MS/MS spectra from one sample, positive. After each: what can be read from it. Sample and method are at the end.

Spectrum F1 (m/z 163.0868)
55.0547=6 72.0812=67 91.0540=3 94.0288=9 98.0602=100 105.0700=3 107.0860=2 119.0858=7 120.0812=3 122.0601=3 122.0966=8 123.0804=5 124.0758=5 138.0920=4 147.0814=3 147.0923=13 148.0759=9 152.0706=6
Best ion formula, uncertain: C9H11N2O+. Confidence 0.79. RT = 3.0 min.
Peaks:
  m/z 55.0547 C4H7+
  m/z 94.0288 C5H4NO+
  m/z 98.0602 C5H8NO+
  m/z 123.0804 C8H11O+
  m/z 124.0758 C7H10NO+

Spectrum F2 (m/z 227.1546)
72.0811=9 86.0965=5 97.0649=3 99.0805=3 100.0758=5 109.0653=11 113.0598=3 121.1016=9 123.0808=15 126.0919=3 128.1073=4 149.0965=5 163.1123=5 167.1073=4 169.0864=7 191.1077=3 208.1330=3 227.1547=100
C15H19N2+; most likely C15H18N2 as [M+H]+. No structure assigned. RT = 3.1 min

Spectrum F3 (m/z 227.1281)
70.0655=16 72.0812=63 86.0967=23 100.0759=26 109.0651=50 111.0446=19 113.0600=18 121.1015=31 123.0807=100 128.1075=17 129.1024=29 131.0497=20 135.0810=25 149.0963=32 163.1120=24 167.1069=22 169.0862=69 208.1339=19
Precursor loses C2H4O2 to 167.1069, CH2O2 + H2O to 163.1120. By mass alone: 163.1120 C11H15O+, 149.0963 C10H13O+, 135.0810 C9H11O+, 123.0807 C8H11O+, 121.1015 C9H13+, 113.0600 C6H9O2+, 111.0446 C6H7O2+, 109.0651 C7H9O+, 86.0967 C5H12N+, 72.0812 C4H10N+, 70.0655 C4H8N+. RT = 3.1 min

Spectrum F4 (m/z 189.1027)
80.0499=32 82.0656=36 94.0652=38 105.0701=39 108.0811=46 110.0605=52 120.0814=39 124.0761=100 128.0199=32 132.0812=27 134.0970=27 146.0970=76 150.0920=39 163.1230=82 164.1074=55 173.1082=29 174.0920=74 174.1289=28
Ion formula C11H13N2O+; adduct and structure open. A better scan would help confirm this. Confidence 0.93. RT = 3.1 min.
Peaks:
  m/z 80.0499 C5H6N+
  m/z 82.0656 C5H8N+
  m/z 94.0652 C6H8N+
  m/z 105.0701 C8H9+
  m/z 108.0811 C7H10N+
  m/z 110.0605 C6H8NO+
  m/z 120.0814 C8H10N+
  m/z 124.0761 C7H10NO+
  m/z 132.0812 C9H10N+
  m/z 134.0970 C9H12N+
  m/z 146.0970 C10H12N+
  m/z 150.0920 C9H12NO+

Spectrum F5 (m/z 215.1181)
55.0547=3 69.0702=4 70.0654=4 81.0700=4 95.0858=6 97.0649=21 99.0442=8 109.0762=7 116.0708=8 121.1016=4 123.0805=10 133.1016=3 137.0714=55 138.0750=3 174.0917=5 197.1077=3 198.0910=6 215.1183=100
Tentatively Butrepyrazinone, Cc1nc(Cc2ccccc2)c(=O)[nH]c1C or a related isomer (C13H14N2O, [M+H]+). Confidence 0.51. RT = 3.3 min.
Structure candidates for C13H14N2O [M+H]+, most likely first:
  39% Butrepyrazinone, Cc1nc(Cc2ccccc2)c(=O)[nH]c1C
  4% 5-benzyl-4,6-dimethyl-1H-pyrimidin-2-one, Cc1nc(=O)[nH]c(C)c1Cc1ccccc1
  57% something else
Peaks:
  m/z 55.0547 C4H7+
  m/z 69.0702 C5H9+
  m/z 70.0654 C4H8N+
  m/z 81.0700 C6H9+
  m/z 95.0858 C7H11+
  m/z 97.0649 C6H9O+
  m/z 109.0762 C6H9N2+
  m/z 121.1016 C9H13+
  m/z 123.0805 C8H11O+
  m/z 133.1016 C10H13+
  m/z 137.0714 C7H9N2O+
  m/z 174.0917 C11H12NO+
  m/z 197.1077 C13H13N2+
  m/z 198.0910 C13H12NO+
  m/z 215.1183 C13H15N2O+ precursor

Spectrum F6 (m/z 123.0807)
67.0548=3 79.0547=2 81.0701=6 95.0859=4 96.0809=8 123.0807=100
C8H11O+; most likely C8H10O as [M+H]+. No structure assigned. Confidence 0.99. RT = 3.0 min.
Peaks:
  m/z 67.0548 C5H7+
  m/z 79.0547 C6H7+
  m/z 81.0701 C6H9+
  m/z 95.0859 C7H11+
  m/z 123.0807 C8H11O+ precursor

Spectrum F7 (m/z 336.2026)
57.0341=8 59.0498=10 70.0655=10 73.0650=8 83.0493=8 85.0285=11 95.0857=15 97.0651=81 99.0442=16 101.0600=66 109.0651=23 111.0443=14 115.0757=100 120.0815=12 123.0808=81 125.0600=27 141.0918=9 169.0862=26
C15H30NO7+; most likely C15H26O7 as [M+NH4]+. No structure assigned. Confidence 0.87. RT = 2.9 min.
Peaks:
  m/z 57.0341 C3H5O+
  m/z 59.0498 C3H7O+
  m/z 73.0650 C4H9O+
  m/z 83.0493 C5H7O+
  m/z 85.0285 C4H5O2+
  m/z 95.0857 C7H11+
  m/z 97.0651 C6H9O+
  m/z 99.0442 C5H7O2+
  m/z 101.0600 C5H9O2+
  m/z 109.0651 C7H9O+
  m/z 111.0443 C6H7O2+
  m/z 115.0757 C6H11O2+
  m/z 123.0808 C8H11O+
  m/z 125.0600 C7H9O2+
  m/z 141.0918 C8H13O2+
  m/z 169.0862 C9H13O3+

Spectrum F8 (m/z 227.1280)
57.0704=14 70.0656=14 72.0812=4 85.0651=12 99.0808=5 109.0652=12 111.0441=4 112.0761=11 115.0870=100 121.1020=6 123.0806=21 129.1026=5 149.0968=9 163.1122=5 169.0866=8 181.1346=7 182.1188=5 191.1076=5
By mass alone: 169.0866 C9H13O3+, 163.1122 C11H15O+, 149.0968 C10H13O+, 123.0806 C8H11O+, 121.1020 C9H13+, 109.0652 C7H9O+, 99.0808 C6H11O+, 85.0651 C5H9O+, 70.0656 C4H8N+, 57.0704 C4H9+. RT = 3.0 min

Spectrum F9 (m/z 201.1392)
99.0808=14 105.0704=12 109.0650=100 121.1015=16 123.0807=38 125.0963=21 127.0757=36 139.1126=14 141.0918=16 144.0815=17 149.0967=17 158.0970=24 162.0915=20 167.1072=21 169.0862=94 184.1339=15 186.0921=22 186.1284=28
Best ion formula, uncertain: C13H17N2+. A better scan would help confirm this. Some main peaks are unassigned, so the spectrum may be mixed. RT = 2.9 min

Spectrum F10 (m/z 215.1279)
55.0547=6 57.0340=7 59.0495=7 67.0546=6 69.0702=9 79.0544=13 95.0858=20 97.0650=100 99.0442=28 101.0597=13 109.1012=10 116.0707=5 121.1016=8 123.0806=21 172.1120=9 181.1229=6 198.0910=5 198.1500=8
Candidate ion formulas, none certain: C11H19O4+ 0.79. Assuming C11H19O4+: fragments: 123.0806 C8H11O+, 121.1016 C9H13+, 109.1012 C8H13+, 101.0597 C5H9O2+, 99.0442 C5H7O2+, 97.0650 C6H9O+, 95.0858 C7H11+, 79.0544 C6H7+, 69.0702 C5H9+, 67.0546 C5H7+, 59.0495 C3H7O+, 57.0340 C3H5O+, 55.0547 C4H7+. RT = 3.3 min

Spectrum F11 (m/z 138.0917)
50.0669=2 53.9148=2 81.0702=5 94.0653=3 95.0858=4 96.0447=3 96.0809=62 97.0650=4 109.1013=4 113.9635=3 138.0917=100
[M+H]+ of C8H11NO; best candidate, uncertain: 2-Acetyl-1-ethylpyrrole, CCn1cccc1C(C)=O. Confidence 0.53. RT = 3.3 min.
Structure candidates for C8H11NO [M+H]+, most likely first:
  53% 2-Acetyl-1-ethylpyrrole, CCn1cccc1C(C)=O
  47% something else
Peaks:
  m/z 81.0702 C6H9+
  m/z 94.0653 C6H8N+
  m/z 95.0858 C7H11+
  m/z 96.0447 C5H6NO+
  m/z 96.0809 C6H10N+
  m/z 97.0650 C6H9O+
  m/z 138.0917 C8H12NO+ precursor

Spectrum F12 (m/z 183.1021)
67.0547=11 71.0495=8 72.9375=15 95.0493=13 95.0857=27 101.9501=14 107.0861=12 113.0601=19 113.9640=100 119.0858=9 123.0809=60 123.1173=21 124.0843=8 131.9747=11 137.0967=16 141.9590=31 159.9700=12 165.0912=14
C10H15O3+; most likely C10H14O3 as [M+H]+. No structure assigned. Confidence 0.80. RT = 2.9 min.
Peaks:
  m/z 67.0547 C5H7+
  m/z 71.0495 C4H7O+
  m/z 95.0493 C6H7O+
  m/z 95.0857 C7H11+
  m/z 107.0861 C8H11+
  m/z 113.0601 C6H9O2+
  m/z 119.0858 C9H11+
  m/z 123.0809 C8H11O+
  m/z 137.0967 C9H13O+
  m/z 165.0912 C10H13O2+

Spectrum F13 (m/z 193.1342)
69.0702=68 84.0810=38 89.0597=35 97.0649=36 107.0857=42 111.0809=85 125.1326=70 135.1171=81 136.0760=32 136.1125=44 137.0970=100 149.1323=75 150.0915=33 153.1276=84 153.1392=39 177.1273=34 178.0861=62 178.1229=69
Best ion formula, uncertain: C11H17N2O+. A better scan would help confirm this. Confidence 0.82. RT = 3.2 min.
Structure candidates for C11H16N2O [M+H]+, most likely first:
  14% Pozanicline, Cc1ncccc1OCC1CCCN1
  86% something else
Peaks:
  m/z 69.0702 C5H9+
  m/z 84.0810 C5H10N+
  m/z 97.0649 C6H9O+
  m/z 107.0857 C8H11+
  m/z 111.0809 C7H11O+
  m/z 125.1326 C9H17+
  m/z 135.1171 C10H15+
  m/z 136.0760 C8H10NO+
  m/z 136.1125 C9H14N+
  m/z 137.0970 C9H13O+
  m/z 150.0915 C9H12NO+
  m/z 153.1276 C10H17O+

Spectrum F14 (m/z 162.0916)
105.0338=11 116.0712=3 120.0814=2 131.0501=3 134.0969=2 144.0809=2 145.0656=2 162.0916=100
C10H12NO+; most likely C10H11NO as [M+H]+. No structure assigned. Confidence 0.73. RT = 3.0 min.
Peaks:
  m/z 105.0338 C7H5O+
  m/z 120.0814 C8H10N+
  m/z 131.0501 C9H7O+
  m/z 134.0969 C9H12N+
  m/z 144.0809 C10H10N+
  m/z 145.0656 C10H9O+
  m/z 162.0916 C10H12NO+ precursor

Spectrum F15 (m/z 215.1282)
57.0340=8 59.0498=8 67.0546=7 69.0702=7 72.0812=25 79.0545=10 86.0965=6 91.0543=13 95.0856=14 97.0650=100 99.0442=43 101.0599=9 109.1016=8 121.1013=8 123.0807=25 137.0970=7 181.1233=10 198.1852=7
C11H19O4+; most likely C11H18O4 as [M+H]+. No structure assigned. Confidence 0.71. RT = 3.2 min.
Peaks:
  m/z 57.0340 C3H5O+
  m/z 59.0498 C3H7O+
  m/z 67.0546 C5H7+
  m/z 69.0702 C5H9+
  m/z 79.0545 C6H7+
  m/z 91.0543 C7H7+
  m/z 95.0856 C7H11+
  m/z 97.0650 C6H9O+
  m/z 99.0442 C5H7O2+
  m/z 101.0599 C5H9O2+
  m/z 109.1016 C8H13+
  m/z 121.1013 C9H13+
  m/z 123.0807 C8H11O+
  m/z 137.0970 C9H13O+

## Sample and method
Organism or sample type: Homo sapiens
Acquired on: Q Exactive
Sample: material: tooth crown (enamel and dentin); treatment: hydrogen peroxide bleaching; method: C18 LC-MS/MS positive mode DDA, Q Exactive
Dataset: phase 3 300 human teeth samples
